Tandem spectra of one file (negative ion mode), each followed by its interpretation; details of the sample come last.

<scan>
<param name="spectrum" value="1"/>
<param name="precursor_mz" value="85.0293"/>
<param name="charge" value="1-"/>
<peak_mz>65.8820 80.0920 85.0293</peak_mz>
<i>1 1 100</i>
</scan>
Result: Ion formula probably C4H5O2-. Possibly formed in the source. RT 510 s.

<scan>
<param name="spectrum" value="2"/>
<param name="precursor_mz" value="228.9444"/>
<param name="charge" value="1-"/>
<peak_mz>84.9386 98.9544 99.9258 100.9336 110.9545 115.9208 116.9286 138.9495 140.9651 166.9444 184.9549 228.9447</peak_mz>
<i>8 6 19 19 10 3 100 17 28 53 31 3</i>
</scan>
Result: Likely inorganic or metal-containing ion. RT 480 s.

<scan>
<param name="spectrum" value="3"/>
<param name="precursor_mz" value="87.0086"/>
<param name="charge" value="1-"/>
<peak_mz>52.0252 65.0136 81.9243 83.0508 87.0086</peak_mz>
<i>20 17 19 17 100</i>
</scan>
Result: Ion formula probably C3H3O3-. RT 388 s.

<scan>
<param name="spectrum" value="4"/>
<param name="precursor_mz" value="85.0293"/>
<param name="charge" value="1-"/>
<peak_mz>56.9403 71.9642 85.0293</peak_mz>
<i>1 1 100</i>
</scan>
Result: Composition C4H5O2-; not identified further. This ion alone may not settle the call. RT 409 s.

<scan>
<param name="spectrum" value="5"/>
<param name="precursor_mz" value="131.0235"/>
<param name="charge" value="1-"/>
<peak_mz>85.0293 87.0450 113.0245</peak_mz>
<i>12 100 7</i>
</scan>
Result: Low-mass fragments fit 85.0293 C4H5O2-. Formula: undetermined. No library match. The spectrum may be mixed. RT 564 s.

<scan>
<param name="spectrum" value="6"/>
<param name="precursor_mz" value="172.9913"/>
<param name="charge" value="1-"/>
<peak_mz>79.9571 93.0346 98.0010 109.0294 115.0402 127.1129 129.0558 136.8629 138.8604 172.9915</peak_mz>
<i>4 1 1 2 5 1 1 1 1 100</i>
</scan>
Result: Composition C6H5O4S-; not identified further. A better scan would help confirm this. RT 501 s.

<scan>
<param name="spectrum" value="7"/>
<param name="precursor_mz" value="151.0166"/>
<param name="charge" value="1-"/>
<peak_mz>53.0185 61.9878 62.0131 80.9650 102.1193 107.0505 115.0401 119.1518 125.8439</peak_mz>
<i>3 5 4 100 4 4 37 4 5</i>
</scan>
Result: Ion formula probably C5H8ClO3-. Much of the strong signal is not assigned to this ion. RT 473 s.

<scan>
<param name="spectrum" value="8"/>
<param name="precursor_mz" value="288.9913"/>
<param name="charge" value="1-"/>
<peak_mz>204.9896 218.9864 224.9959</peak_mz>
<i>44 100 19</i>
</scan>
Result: Tentative formulas, best first: C10H4F3N2O3S-, score 0.29. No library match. RT 429 s.

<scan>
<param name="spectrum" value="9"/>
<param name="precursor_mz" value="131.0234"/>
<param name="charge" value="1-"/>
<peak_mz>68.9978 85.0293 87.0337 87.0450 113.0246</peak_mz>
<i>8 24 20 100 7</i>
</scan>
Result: Low-mass fragments fit 85.0293 C4H5O2-. Formula: undetermined. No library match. The spectrum may be mixed. RT 383 s.

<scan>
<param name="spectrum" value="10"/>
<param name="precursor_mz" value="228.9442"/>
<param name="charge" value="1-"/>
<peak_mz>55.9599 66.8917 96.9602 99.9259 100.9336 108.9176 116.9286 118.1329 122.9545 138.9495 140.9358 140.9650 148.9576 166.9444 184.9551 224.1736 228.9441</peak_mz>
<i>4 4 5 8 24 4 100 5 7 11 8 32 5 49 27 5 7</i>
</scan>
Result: Likely inorganic or metal-containing ion. RT 386 s.

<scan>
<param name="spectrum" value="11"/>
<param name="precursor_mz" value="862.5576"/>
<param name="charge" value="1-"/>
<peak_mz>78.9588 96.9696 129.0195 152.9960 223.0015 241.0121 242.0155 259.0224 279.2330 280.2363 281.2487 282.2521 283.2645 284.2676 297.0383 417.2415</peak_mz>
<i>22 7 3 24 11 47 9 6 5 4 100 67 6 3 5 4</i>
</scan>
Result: Probably PI 36:2, C45H83O13P, as [M-H]-. What was isolated is the M+1 isotope of that ion. RT 568 s.

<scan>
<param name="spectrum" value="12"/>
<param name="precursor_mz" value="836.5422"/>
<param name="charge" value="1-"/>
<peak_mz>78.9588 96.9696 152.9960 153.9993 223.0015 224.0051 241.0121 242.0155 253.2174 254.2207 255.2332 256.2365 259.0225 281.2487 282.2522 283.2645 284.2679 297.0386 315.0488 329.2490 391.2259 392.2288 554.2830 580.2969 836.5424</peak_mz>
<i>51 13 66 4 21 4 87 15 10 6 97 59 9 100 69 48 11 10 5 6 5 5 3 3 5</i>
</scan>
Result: Tentatively the lipid PI 34:1 (C43H81O13P, [M-H]-). What was isolated is the M+1 isotope of that ion. RT 574 s.

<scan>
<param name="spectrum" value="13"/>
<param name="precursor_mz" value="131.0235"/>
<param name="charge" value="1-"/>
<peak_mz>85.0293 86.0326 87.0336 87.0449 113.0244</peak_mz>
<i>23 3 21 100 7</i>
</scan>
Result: Low-mass fragments fit 85.0293 C4H5O2-. Formula: undetermined. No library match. The spectrum may be mixed. RT 536 s.

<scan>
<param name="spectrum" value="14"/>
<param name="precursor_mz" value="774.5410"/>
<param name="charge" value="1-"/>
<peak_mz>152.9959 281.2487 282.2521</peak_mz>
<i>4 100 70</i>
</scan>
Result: Ion formula probably C42H78O10P-. RT 453 s.

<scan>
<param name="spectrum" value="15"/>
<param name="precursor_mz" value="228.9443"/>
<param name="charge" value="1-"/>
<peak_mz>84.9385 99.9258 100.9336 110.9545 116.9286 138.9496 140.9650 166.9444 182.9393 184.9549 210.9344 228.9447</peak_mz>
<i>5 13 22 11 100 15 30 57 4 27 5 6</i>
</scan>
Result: Likely inorganic or metal-containing ion. RT 501 s.

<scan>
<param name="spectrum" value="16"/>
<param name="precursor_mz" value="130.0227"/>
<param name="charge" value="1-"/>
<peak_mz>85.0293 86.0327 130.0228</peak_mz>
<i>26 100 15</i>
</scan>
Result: Composition C5H5O4-; not identified further. What was isolated is the M+1 isotope of that ion. RT 483 s.

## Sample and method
Source: Mus musculus
Instrument: Thermo Exactive Plus Orbitrap
Material: bone marrow-derived macrophages
Treatment: LPS
Method: HILIC, negative mode
Time: 9 h
Genotype: wild type
Sample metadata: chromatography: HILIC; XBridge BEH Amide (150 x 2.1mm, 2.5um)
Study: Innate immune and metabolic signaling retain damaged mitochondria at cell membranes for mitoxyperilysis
